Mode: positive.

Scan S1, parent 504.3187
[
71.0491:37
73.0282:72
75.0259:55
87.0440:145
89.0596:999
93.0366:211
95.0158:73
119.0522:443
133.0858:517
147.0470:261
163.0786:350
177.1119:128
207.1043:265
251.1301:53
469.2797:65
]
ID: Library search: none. Formula: undetermined. Fragments with one fitting formula: 133.0858 C6H13O3+, 89.0596 C4H9O2+, 87.0440 C4H7O2+, 73.0282 C3H5O2+. Commonly read as 133.0858 (polyethylene glycol unit), 89.0596 (polyethylene glycol unit), though other structures fit. RT = 4.0 min

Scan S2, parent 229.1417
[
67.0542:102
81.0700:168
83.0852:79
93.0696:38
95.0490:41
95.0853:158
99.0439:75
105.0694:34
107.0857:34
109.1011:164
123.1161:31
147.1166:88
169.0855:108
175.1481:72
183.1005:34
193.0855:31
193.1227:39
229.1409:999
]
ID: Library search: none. Formula: undetermined. Precursor loses C2H6O to 183.1005. Fragments with one fitting formula: 109.1011 C8H13+, 107.0857 C8H11+, 99.0439 C5H7O2+, 95.0853 C7H11+, 95.0490 C6H7O+, 93.0696 C7H9+, 83.0852 C6H11+, 81.0700 C6H9+, 67.0542 C5H7+. RT = 4.0 min

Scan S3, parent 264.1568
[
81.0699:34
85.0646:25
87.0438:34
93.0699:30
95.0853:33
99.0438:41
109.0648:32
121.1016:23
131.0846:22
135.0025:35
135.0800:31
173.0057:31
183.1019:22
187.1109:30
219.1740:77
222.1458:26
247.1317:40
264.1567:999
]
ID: Ion formula C13H23NNaO3+; adduct and structure open. Another ion of the same compound would help confirm this. RT = 4.1 min.
Peak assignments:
81.0699: C6H9+ (loss of C7H14NNaO3)
85.0646: C5H9O+ (loss of C8H14NNaO2)
87.0438: C4H7O2+ (loss of C9H16NNaO)
93.0699: C7H9+ (loss of C6H14NNaO3)
95.0853: C7H11+ (loss of C6H12NNaO3)
99.0438: C5H7O2+ (loss of C8H16NNaO)
109.0648: C7H9O+ (loss of C6H14NNaO2)
121.1016: C9H13+ (loss of C4H10NNaO3)
131.0846: C10H11+ (loss of C3H12NNaO3)
135.0800: C9H11O+ (loss of C4H12NNaO2)
183.1019: C10H15O3+ (loss of C3H8NNa)
187.1109: C13H15O+ (loss of H8NNaO2)
222.1458: C11H21NNaO2+ (loss of C2H2O)
264.1567: precursor

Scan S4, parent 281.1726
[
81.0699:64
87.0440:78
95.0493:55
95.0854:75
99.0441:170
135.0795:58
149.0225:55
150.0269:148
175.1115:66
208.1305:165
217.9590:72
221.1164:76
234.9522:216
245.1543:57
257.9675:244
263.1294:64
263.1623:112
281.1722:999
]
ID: Best ion formula, uncertain: C14H26NaO4+. Another ion of the same compound would help confirm this. RT = 4.1 min

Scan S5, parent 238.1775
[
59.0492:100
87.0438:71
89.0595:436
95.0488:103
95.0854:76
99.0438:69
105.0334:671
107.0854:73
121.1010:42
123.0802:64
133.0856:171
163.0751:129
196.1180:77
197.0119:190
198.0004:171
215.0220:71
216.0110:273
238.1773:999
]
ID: Ion formula C12H25NNaO2+; adduct and structure open. Another ion of the same compound would help confirm this. RT = 4.3 min

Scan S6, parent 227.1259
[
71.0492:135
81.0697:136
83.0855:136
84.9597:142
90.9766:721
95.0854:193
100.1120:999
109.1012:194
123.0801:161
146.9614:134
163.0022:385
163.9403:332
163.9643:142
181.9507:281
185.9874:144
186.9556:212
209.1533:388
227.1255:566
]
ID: Best ion formula, uncertain: C10H20NaO4+. The call may need more than this one scan. Some main peaks are unassigned, so the spectrum may be mixed. RT = 4.4 min

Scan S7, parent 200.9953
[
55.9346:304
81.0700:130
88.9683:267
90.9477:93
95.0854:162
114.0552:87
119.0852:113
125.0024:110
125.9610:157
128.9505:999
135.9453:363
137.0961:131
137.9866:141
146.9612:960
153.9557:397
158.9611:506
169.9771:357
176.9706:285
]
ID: Reads as inorganic or metal-containing ion. RT = 4.7 min

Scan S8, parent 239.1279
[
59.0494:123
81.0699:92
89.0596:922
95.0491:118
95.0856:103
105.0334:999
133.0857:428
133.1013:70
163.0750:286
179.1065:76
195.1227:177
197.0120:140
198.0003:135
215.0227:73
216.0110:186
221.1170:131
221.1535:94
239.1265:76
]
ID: Likely formula C13H18O4 ([M+H]+, ion C13H19O4+). RT = 4.7 min.
Peak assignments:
59.0494: C3H7O+ (loss of C10H12O3)
81.0699: C6H9+ (loss of C7H10O4)
89.0596: C4H9O2+ (loss of C9H10O2)
95.0491: C6H7O+ (loss of C7H12O3)
95.0856: C7H11+ (loss of C6H8O4)
105.0334: C7H5O+ (loss of C6H14O3)
133.0857: C6H13O3+ (loss of C7H6O)
133.1013: C10H13+ (loss of C3H6O4)
163.0750: C10H11O2+ (loss of C3H8O2)
179.1065: C11H15O2+ (loss of C2H4O2)
221.1170: C13H17O3+ (loss of H2O)
239.1265: precursor

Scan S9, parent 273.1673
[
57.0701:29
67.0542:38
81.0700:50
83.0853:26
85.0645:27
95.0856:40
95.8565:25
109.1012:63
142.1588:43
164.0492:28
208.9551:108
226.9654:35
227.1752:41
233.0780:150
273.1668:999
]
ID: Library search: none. Formula: undetermined. Fragments with one fitting formula: 142.1588 C9H20N+, 109.1012 C8H13+, 95.0856 C7H11+, 83.0853 C6H11+, 81.0700 C6H9+, 67.0542 C5H7+, 57.0701 C4H9+. RT = 4.7 min

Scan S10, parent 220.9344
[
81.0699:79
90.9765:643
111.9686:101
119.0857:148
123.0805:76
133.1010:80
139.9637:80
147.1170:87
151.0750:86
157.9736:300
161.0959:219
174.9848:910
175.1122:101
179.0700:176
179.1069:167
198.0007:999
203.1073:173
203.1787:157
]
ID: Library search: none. Formula: undetermined. RT = 4.7 min

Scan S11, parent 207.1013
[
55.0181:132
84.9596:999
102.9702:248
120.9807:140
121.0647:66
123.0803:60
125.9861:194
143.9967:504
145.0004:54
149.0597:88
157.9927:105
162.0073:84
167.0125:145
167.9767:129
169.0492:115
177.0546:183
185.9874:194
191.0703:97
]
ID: Reads as calcium adduct ion (CaC6H19N2O3+). RT = 4.7 min

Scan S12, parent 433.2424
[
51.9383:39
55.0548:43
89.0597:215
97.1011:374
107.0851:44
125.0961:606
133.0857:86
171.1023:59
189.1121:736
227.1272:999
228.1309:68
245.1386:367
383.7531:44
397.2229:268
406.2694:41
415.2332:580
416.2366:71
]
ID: Reads as magnesium adduct ion (MgC18H39N3O5S+). RT = 4.8 min

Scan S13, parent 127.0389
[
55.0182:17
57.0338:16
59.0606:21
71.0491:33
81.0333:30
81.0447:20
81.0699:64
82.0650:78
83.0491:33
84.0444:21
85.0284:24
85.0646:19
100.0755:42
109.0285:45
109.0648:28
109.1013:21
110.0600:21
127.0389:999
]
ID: Ion formula C6H7O3+; adduct and structure open. RT = 5.2 min

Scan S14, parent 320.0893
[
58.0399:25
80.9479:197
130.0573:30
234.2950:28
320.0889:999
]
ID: Best ion formula, uncertain: C17H15NNaO4+. Another ion of the same compound would help confirm this. RT = 5.3 min

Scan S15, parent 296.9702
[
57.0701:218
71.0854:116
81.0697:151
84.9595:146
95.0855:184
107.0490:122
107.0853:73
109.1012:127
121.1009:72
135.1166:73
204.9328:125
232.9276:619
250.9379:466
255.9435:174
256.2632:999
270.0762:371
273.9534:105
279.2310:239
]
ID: Reads as inorganic or metal-containing ion. This scan alone may not settle the call. RT = 5.3 min

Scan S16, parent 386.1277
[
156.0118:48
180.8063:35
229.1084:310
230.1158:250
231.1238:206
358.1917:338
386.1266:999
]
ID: Likely formula C18H19N5O3S ([M+H]+, ion C18H20N5O3S+). RT = 5.3 min.
Peak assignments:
156.0118: C6H6NO2S+
229.1084: C12H13N4O+ (loss of C6H7NO2S)
230.1158: C12H14N4O+•
231.1238: C12H15N4O+ (loss of C6H5NO2S)
386.1266: precursor
Possible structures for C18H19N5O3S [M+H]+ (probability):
0.30 Nc1ccc(S(=O)(=O)Nc2nc3ccccc3nc2N2CCOCC2)cc1
0.70 not listed

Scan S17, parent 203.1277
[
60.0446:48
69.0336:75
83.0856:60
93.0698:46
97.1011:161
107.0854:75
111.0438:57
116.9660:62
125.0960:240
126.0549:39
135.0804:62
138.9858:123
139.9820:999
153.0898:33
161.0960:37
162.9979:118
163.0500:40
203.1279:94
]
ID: Best ion formula, uncertain: C10H19O4+. This scan alone may not settle the call. Some main peaks are unassigned, so the spectrum may be mixed. RT = 5.4 min

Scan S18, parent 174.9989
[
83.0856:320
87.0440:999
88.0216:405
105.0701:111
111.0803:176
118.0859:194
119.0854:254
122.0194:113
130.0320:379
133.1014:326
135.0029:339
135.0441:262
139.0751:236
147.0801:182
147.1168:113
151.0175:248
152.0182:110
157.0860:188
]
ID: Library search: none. Formula: undetermined. RT = 5.4 min

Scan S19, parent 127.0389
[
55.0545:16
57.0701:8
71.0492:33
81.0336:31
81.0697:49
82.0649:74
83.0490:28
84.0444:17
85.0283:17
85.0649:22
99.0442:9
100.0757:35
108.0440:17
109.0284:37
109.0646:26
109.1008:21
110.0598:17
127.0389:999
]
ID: Ion formula C6H7O3+; adduct and structure open. RT = 5.5 min

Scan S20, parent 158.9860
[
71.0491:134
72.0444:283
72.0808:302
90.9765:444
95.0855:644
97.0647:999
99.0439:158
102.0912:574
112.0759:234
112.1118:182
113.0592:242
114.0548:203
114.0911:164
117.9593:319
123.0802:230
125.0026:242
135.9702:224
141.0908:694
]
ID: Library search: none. Formula: undetermined. RT = 5.8 min

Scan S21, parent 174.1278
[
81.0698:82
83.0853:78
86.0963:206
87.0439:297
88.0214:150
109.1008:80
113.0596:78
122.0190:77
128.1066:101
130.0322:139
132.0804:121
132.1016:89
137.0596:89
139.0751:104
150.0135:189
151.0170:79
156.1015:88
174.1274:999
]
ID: Best ion formula, uncertain: C12H16N+. Another ion of the same compound would help confirm this. RT = 6.3 min

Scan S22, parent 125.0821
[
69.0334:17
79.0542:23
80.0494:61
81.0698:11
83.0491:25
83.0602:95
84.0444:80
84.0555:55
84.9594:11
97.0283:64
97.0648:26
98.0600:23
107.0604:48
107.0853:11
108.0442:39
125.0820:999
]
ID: Ion formula C5H9N4+; adduct and structure open. RT = 6.4 min

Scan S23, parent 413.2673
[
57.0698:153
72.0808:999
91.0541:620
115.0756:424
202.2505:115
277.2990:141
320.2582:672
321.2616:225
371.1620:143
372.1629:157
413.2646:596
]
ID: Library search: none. Formula: undetermined. Fragments with one fitting formula: 115.0756 C6H11O2+, 91.0541 C7H7+, 72.0808 C4H10N+, 57.0698 C4H9+. Commonly read as 91.0541 (benzyl or tropylium), though other structures fit. RT = 6.4 min

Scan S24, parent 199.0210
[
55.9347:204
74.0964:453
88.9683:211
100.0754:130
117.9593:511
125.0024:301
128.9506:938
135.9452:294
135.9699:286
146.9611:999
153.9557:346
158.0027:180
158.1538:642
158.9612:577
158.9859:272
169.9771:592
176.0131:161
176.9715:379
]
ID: Best ion formula, uncertain: C6H8NaO6+. The call may need more than this one scan. Some main peaks are unassigned, so the spectrum may be mixed. RT = 6.5 min

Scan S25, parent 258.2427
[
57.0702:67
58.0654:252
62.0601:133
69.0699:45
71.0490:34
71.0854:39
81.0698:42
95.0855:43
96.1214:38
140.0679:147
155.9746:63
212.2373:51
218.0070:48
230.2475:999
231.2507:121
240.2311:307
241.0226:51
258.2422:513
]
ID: Likely formula C15H31NO2 ([M+H]+, ion C15H32NO2+). RT = 6.6 min.
Peak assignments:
57.0702: C4H9+
58.0654: C3H8N+
62.0601: C2H8NO+ (loss of C13H24O)
69.0699: C5H9+ (loss of C10H23NO2)
81.0698: C6H9+ (loss of C9H23NO2)
95.0855: C7H11+ (loss of C8H21NO2)
212.2373: C14H30N+ (loss of CH2O2)
230.2475: C14H32NO+ (loss of CO)
240.2311: C15H30NO+ (loss of H2O)
258.2422: precursor

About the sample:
Acquired on: Q Exactive
This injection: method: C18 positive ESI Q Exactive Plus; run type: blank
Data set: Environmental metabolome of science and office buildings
